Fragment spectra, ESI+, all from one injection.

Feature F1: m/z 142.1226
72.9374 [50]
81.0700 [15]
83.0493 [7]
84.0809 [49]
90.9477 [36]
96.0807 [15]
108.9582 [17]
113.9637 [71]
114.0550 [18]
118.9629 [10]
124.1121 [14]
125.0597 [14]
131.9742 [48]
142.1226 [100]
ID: C8H16NO+; most likely C8H15NO as [M+H]+. No structure assigned. Eluted at 4.9 min.

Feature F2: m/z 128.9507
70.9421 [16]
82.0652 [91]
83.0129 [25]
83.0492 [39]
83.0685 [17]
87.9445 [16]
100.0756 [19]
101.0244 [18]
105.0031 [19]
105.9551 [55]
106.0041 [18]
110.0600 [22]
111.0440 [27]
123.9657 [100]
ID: Not annotated. Eluted at 4.9 min.

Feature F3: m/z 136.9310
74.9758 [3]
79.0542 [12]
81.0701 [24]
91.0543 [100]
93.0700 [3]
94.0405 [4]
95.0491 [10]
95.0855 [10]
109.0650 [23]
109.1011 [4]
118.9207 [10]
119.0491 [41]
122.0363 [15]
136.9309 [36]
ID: Precursor loses H2O to 118.9207. Eluted at 4.9 min.

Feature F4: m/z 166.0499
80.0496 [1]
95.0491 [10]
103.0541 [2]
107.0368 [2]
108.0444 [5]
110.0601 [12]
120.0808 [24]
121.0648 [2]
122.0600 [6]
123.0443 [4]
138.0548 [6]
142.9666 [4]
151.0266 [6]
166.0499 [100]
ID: C8H8NO3+; most likely C8H7NO3 as [M+H]+. No structure assigned. Estimated probability 0.88. Eluted at 4.9 min.
Candidates for C8H7NO3 [M+H]+, with the chance of each: Coixol, COc1ccc2nc(O)oc2c1, p=0.46; 5-methoxy-3H-1,3-benzoxazol-2-one, COc1ccc2oc(=O)[nH]c2c1, p=0.11; none of these, p=0.43
Peak formulas, by exact mass: 166.0499 = C8H8NO3+ (precursor); 151.0266 = C7H5NO3+•; 138.0548 = C7H8NO2+; 123.0443 = C7H7O2+; 122.0600 = C7H8NO+; 110.0601 = C6H8NO+; 108.0444 = C6H6NO+; 95.0491 = C6H7O+; 80.0496 = C5H6N+

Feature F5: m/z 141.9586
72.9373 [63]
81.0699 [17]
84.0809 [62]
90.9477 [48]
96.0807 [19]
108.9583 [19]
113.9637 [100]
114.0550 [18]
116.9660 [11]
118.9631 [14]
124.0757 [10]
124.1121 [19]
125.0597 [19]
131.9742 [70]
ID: Likely inorganic or metal-containing ion. Estimated probability 0.80. Eluted at 4.9 min.

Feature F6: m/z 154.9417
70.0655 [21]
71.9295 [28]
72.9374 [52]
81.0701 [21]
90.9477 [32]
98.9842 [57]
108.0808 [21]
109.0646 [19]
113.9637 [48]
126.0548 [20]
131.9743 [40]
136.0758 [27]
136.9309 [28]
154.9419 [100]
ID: Precursor loses H2O to 136.9309. Eluted at 5.0 min.

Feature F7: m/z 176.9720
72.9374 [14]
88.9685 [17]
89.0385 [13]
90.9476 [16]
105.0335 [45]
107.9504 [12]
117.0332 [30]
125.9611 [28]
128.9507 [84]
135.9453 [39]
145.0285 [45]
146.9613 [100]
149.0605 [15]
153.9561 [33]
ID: Reads as iron adduct ion (FeC4H6N2ONa+). Estimated probability 0.93. Eluted at 5.0 min.

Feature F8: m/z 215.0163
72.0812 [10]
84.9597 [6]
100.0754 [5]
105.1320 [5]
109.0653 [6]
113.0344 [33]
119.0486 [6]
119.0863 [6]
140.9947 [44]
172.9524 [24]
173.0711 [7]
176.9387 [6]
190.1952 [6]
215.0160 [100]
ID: Likely inorganic or metal-containing ion. This scan alone may not settle the call. Estimated probability 0.78. Eluted at 5.0 min.

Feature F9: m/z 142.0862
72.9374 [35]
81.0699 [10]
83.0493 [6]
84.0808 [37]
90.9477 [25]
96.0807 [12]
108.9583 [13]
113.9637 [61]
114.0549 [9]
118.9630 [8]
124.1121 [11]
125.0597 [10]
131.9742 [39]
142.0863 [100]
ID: Ion formula probably C7H12NO2+. Eluted at 5.0 min.

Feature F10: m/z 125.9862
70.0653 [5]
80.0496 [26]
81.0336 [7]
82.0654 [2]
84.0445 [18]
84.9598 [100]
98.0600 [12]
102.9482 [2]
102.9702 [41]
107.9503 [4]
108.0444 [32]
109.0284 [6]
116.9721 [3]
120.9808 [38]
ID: Reads as calcium adduct ion (CaC3H4NO2+). Estimated probability 0.65. Eluted at 5.0 min.

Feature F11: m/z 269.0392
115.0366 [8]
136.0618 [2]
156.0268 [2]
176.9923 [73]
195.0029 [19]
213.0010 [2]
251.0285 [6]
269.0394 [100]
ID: Tentatively glycero-3-phospho-(1'-glycerol), O=P(O)(OCC(O)CO)OCC(O)CO (C6H15O8P, [M+Na]+). Estimated probability 0.51. Eluted at 5.0 min.
Candidates for C6H15O8P [M+Na]+, with the chance of each: glycero-3-phospho-(1'-glycerol), O=P(O)(OCC(O)CO)OCC(O)CO, p=0.51; bis(1,3-dihydroxypropan-2-yl) hydrogen phosphate, O=P(O)(OC(CO)CO)OC(CO)CO, p=0.07; O=P(O)(OCC(O)CO)OC(CO)CO, p=0.04; none of these, p=0.38
Peak formulas, by exact mass: 269.0394 = C6H15NaO8P+ (precursor); 251.0285 = C6H13NaO7P+; 195.0029 = C3H9NaO6P+; 176.9923 = C3H7NaO5P+; 115.0366 = C3H8NaO3+

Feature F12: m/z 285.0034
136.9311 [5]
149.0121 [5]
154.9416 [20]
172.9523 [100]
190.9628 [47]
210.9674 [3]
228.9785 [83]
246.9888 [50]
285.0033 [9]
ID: Likely inorganic or metal-containing ion. Estimated probability 0.80. Eluted at 5.0 min.

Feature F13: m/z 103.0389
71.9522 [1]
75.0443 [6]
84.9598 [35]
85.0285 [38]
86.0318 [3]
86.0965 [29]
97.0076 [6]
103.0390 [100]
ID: Precursor loses H2O to 85.0285, CO to 75.0443. Fragments with one fitting formula: 85.0285 C4H5O2+, 75.0443 C3H7O2+. Eluted at 5.0 min.

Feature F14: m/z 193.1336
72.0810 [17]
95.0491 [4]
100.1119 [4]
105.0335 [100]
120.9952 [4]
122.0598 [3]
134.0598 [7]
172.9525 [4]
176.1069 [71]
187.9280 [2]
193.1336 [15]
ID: Tentatively Aminobutyl benzamide, NCCCCNC(=O)c1ccccc1 (C11H16N2O, [M+H]+). Likely class: Benzene and substituted derivatives. Estimated probability 0.68. Eluted at 5.1 min.
Candidates for C11H16N2O [M+H]+, with the chance of each: Aminobutyl benzamide, NCCCCNC(=O)c1ccccc1, p=0.68; none of these, p=0.32
Peak formulas, by exact mass: 193.1336 = C11H17N2O+ (precursor); 176.1069 = C11H14NO+; 134.0598 = C8H8NO+; 105.0335 = C7H5O+; 100.1119 = C6H14N+; 95.0491 = C6H7O+; 72.0810 = C4H10N+

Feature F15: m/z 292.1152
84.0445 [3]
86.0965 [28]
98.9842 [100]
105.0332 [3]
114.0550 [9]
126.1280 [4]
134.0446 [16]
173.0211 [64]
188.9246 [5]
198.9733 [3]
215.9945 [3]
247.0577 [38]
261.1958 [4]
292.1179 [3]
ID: Precursor loses C2H7N to 247.0577. Formula candidates: C8H23NO8P+ (82% of fragment height); C13H19NNaO5+ (82% of fragment height). If C8H23NO8P+: peaks explained: 247.0577 C6H16O8P+, 173.0211 C3H10O6P+, 134.0446 C4H8NO4+, 114.0550 C5H8NO2+, 98.9842 H4O4P+, 86.0965 C5H12N+. Eluted at 5.1 min.

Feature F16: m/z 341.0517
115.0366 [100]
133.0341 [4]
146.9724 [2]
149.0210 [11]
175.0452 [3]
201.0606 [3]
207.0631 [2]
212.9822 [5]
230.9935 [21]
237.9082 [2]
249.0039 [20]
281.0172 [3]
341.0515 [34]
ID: Likely O=S(=O)(O)CC1OC(OCC(O)CO)C(O)C(O)C1O or a close isomer (C9H18O10S, [M+Na]+). Likely class: Glycerolipids. Estimated probability 0.71. Eluted at 5.1 min.
Candidates for C9H18O10S [M+Na]+, with the chance of each: O=S(=O)(O)CC1OC(OCC(O)CO)C(O)C(O)C1O, p=0.71; O=S(=O)(O)CC1OC(OC(CO)CO)C(O)C(O)C1O, p=0.13; none of these, p=0.16
Peak formulas, by exact mass: 341.0515 = C9H18NaO10S+ (precursor); 249.0039 = C6H10NaO7S+; 115.0366 = C3H8NaO3+

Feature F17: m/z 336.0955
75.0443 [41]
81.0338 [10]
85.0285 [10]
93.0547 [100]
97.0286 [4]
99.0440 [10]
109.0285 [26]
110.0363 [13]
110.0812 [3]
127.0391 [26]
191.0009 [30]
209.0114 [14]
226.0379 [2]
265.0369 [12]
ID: Tentatively O=S(=O)(O)CC1OC(OCC(O)CO)C(O)C(O)C1O or a related isomer (C9H18O10S, [M+NH4]+). Likely class: Glycerolipids. Estimated probability 0.68. Eluted at 5.1 min.
Candidates for C9H18O10S [M+NH4]+, with the chance of each: O=S(=O)(O)CC1OC(OCC(O)CO)C(O)C(O)C1O, p=0.68; O=S(=O)(O)CC1OC(OC(CO)CO)C(O)C(O)C1O, p=0.09; none of these, p=0.23
Peak formulas, by exact mass: 265.0369 = C9H13O7S+; 209.0114 = C6H9O6S+; 191.0009 = C6H7O5S+; 127.0391 = C6H7O3+; 110.0363 = C6H6O2+•; 109.0285 = C6H5O2+; 99.0440 = C5H7O2+; 93.0547 = C3H9O3+; 85.0285 = C4H5O2+; 81.0338 = C5H5O+; 75.0443 = C3H7O2+

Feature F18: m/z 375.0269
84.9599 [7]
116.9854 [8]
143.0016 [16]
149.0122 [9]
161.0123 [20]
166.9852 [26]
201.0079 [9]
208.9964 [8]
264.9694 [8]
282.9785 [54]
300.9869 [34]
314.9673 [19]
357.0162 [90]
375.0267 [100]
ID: Likely metal adduct ion. Estimated probability 0.81. Eluted at 5.1 min.

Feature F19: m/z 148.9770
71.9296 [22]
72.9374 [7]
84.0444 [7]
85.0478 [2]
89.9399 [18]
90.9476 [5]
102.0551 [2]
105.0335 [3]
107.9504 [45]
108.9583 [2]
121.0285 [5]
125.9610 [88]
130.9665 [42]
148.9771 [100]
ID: Reads as iron adduct ion (FeC2H7NO3+). Estimated probability 0.97. Eluted at 5.1 min.

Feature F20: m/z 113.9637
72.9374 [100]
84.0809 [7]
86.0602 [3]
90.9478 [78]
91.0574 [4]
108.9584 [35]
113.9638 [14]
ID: Reads as iron adduct ion (FeC2H4NO+). Estimated probability 0.97. Eluted at 5.2 min.

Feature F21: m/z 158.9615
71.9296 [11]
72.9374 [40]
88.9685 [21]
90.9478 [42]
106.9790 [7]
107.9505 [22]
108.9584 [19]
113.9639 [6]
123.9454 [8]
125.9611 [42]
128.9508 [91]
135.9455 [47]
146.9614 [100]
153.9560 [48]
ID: Likely inorganic or metal-containing ion. Estimated probability 0.80. Eluted at 5.2 min.

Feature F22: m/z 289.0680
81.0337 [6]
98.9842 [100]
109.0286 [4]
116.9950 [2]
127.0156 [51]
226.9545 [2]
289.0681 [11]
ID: C8H18O9P+; most likely C8H17O9P as [M+H]+. No structure assigned. Estimated probability 0.77. Eluted at 5.2 min.
Candidates for C8H17O9P [M+H]+, with the chance of each: ethyl (2,3,4,5,6-pentahydroxycyclohexyl) hydrogen phosphate, CCOP(=O)(O)OC1C(O)C(O)C(O)C(O)C1O, p=0.46; none of these, p=0.54
Peak formulas, by exact mass: 289.0681 = C8H18O9P+ (precursor); 127.0156 = C2H8O4P+; 98.9842 = H4O4P+; 81.0337 = C5H5O+

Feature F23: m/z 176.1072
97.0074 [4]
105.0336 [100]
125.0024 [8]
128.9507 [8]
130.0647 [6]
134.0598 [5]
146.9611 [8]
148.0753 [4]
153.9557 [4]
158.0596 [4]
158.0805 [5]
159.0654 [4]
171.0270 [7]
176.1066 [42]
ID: Ion formula probably C11H14NO+. Estimated probability 0.86. Eluted at 5.2 min.
Peak formulas, by exact mass: 176.1066 = C11H14NO+ (precursor); 134.0598 = C8H8NO+; 130.0647 = C9H8N+; 105.0336 = C7H5O+

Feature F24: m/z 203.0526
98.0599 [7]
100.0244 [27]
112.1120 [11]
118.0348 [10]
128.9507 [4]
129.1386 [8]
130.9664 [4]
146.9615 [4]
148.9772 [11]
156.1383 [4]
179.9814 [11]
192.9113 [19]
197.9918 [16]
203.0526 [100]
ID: Ion formula probably C6H12NaO6+. This ion alone may not settle the call. Eluted at 5.3 min.

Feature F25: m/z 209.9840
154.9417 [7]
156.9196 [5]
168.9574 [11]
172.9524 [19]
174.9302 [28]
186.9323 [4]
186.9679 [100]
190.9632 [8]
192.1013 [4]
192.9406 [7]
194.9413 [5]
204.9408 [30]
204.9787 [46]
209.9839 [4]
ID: Likely inorganic or metal-containing ion. Estimated probability 0.80. Eluted at 5.3 min.

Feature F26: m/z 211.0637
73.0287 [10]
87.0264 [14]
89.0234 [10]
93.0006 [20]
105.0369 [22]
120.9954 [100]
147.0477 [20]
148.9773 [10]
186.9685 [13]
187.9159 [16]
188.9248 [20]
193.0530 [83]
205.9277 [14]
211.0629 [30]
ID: C7H15O5S+; most likely C7H14O5S as [M+H]+. No structure assigned. Estimated probability 0.88. Eluted at 5.3 min.
Peak formulas, by exact mass: 211.0629 = C7H15O5S+ (precursor); 193.0530 = C7H13O4S+; 147.0477 = C6H11O2S+; 120.9954 = C3H5O3S+; 105.0369 = C4H9OS+; 93.0006 = C2H5O2S+; 89.0234 = C3H5O3+; 87.0264 = C4H7S+; 73.0287 = C3H5O2+

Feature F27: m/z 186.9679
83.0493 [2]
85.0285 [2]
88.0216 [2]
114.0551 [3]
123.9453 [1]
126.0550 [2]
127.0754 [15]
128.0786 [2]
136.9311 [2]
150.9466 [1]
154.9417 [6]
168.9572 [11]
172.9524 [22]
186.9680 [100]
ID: Likely inorganic or metal-containing ion. This scan alone may not settle the call. Estimated probability 0.78. Eluted at 5.3 min.

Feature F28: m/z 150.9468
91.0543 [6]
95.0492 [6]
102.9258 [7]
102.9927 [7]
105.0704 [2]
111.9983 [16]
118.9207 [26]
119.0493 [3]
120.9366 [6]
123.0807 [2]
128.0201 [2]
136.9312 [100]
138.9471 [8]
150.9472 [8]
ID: Precursor loses CH4O to 118.9207. Eluted at 5.3 min.

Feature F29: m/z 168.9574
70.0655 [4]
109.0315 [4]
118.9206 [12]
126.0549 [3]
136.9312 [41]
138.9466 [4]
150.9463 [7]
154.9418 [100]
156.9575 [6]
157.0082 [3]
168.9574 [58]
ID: Likely metal adduct ion. Estimated probability 0.84. Eluted at 5.3 min.

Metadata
Organism or sample type: Solanum lycopersicum
MS platform: Q Exactive
Preparation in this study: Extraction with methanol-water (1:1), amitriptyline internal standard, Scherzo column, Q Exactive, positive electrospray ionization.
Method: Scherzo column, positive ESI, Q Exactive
Material: Roots
Extract: methanol-water (1:1)
Title: Tomato Endophyte Positive Mode
MassIVE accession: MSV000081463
